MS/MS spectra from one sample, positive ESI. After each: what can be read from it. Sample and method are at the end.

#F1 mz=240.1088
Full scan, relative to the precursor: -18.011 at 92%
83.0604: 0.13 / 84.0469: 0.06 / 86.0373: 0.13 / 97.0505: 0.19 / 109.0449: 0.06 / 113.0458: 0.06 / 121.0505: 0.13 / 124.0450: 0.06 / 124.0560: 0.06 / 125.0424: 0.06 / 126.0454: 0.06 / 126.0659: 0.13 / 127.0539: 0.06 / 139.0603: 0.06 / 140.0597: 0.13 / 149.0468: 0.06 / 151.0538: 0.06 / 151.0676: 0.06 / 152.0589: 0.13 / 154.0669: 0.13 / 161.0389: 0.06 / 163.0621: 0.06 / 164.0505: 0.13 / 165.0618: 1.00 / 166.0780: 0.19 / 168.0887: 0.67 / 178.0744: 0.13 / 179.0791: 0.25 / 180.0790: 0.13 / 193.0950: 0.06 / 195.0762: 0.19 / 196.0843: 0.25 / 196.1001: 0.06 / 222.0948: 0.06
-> Best ion formula, uncertain: C9H14N5O3+. tR 265 s.

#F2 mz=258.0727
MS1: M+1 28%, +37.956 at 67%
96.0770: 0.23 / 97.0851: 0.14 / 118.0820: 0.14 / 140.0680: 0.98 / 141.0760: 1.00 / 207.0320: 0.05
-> Fragments with one fitting formula: 141.0760 C5H9N4O+. Tentative formulas, best first: C12H13NNaO4+ 0.08. tR 265 s.

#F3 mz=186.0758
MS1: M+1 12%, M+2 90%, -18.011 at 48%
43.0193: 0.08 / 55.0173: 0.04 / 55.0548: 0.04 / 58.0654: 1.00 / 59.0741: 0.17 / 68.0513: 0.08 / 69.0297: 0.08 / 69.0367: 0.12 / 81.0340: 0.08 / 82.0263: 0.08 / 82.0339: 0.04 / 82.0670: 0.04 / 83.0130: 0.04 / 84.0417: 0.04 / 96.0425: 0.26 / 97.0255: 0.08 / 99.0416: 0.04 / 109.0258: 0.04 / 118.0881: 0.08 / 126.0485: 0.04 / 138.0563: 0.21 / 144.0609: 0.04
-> [M+H-2H2O]+ of C8H15NO6; a weak lead is N-acetylglucosamine, CC(=O)NC1C(O)OC(CO)C(O)C1O or something close to it. Class: Organooxygen compounds. This ion alone may not settle the call. (p = 0.65). tR 266 s.
Assigned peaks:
- 55.0173 C3H3O+
- 55.0548 C4H7+
- 58.0654 C3H8N+
- 81.0340 C5H5O+
- 83.0130 C4H3O2+

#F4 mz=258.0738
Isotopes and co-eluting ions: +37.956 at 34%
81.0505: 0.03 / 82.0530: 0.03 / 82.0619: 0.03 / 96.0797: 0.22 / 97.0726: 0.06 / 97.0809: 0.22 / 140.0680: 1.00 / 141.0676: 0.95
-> Ion formula C9H17KNO5+; adduct and structure open. This ion alone may not settle the call. Much of the strong signal is not assigned to this ion. tR 266 s.

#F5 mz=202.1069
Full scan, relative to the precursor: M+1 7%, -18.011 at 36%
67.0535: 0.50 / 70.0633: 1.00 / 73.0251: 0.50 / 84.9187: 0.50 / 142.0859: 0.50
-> Best ion formula, uncertain: C9H16NO4+. tR 266 s.

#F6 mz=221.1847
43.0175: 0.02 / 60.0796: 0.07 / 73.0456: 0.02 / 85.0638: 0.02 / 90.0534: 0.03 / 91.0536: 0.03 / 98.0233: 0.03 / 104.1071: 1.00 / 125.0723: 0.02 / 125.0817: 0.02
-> Fragments with one fitting formula: 104.1071 C5H14NO+, 60.0796 C3H10N+. Tentative formulas, best first: C10H25N2O3+ 0.32. The spectrum may be mixed. tR 266 s.

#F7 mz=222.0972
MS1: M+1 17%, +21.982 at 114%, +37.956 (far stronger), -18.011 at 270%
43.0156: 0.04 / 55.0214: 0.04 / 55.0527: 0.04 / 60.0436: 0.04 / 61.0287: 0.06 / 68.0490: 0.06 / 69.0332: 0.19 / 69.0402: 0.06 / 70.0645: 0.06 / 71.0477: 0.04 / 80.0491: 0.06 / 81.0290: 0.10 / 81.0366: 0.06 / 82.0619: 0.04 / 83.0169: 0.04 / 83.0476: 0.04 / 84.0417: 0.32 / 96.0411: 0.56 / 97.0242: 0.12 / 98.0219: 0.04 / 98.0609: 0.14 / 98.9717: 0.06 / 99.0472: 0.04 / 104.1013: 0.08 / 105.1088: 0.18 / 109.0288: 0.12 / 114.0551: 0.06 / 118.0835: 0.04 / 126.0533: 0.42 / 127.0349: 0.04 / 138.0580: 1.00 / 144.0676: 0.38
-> Ion formula C8H16NO6+; adduct and structure open. A better scan would help confirm this. tR 266 s.

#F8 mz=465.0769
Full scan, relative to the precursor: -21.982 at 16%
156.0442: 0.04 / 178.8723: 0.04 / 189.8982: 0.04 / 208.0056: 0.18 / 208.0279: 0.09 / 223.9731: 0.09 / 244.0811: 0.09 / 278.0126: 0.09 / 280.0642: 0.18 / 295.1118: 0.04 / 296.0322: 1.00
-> Tentative formulas, best first: C20H21N2O7S2+ 0.14. tR 267 s.

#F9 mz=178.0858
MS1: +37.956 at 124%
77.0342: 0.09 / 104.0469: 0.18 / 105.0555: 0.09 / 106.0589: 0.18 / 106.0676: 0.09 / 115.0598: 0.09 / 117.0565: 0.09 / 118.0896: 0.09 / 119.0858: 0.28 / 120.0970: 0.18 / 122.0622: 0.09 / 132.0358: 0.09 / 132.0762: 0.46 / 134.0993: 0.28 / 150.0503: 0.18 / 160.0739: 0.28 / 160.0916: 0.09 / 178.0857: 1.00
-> Best ion formula, uncertain: C10H12NO2+. tR 267 s.

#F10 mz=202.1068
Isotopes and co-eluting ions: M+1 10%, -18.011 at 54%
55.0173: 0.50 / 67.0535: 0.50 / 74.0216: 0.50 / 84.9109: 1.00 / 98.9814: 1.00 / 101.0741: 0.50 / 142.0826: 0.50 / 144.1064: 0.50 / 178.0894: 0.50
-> Ion formula C9H16NO4+; adduct and structure open. A better scan would help confirm this. Much of the strong signal is not assigned to this ion. tR 267 s.

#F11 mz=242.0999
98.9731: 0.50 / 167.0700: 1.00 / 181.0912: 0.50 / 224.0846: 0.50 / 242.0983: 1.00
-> Best ion formula, uncertain: C9H17NNaO5+. A better scan would help confirm this. tR 267 s.

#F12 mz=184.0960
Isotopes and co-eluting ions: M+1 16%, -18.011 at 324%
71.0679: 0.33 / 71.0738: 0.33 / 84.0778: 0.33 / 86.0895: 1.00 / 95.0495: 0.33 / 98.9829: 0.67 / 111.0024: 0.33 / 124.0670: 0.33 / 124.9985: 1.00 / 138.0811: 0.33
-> Best ion formula, uncertain: C9H14NO3+. This ion alone may not settle the call. Much of the strong signal is not assigned to this ion. tR 268 s.

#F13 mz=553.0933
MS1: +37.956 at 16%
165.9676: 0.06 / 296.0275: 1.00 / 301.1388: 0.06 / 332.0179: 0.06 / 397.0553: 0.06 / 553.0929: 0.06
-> Tentative formulas, best first: C14H27N4O15P2+ 0.10. tR 268 s.

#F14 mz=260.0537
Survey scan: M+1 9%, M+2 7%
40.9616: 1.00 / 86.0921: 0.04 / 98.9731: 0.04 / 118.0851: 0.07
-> Best ion formula, uncertain: C8H15KNO6+. This ion alone may not settle the call. Much of the strong signal is not assigned to this ion. tR 268 s.

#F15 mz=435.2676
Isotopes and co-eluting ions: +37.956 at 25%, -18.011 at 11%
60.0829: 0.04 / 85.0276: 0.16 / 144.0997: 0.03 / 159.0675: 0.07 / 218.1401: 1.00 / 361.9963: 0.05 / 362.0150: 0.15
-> Ion formula C20H39N2O8+; adduct and structure open. A better scan would help confirm this. (p = 0.96). tR 268 s.
Assigned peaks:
- 85.0276 C4H5O2+
- 218.1401 C10H20NO4+

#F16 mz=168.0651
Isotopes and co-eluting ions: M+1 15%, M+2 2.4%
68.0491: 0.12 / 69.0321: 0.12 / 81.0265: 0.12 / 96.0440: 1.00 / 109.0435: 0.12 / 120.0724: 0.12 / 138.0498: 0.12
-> Ion formula C8H10NO3+; adduct and structure open. A better scan would help confirm this. (p = 0.97). tR 269 s.
Assigned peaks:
- 68.0491 C4H6N+
- 69.0321 C4H5O+
- 96.0440 C5H6NO+

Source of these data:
Organism: Homo sapiens
Mass spectrometer: ABI Sciex 6600 TripleTOF
Strain: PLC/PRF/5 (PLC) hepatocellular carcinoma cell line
Genotype: wild type
Material: Cultured cells
Sample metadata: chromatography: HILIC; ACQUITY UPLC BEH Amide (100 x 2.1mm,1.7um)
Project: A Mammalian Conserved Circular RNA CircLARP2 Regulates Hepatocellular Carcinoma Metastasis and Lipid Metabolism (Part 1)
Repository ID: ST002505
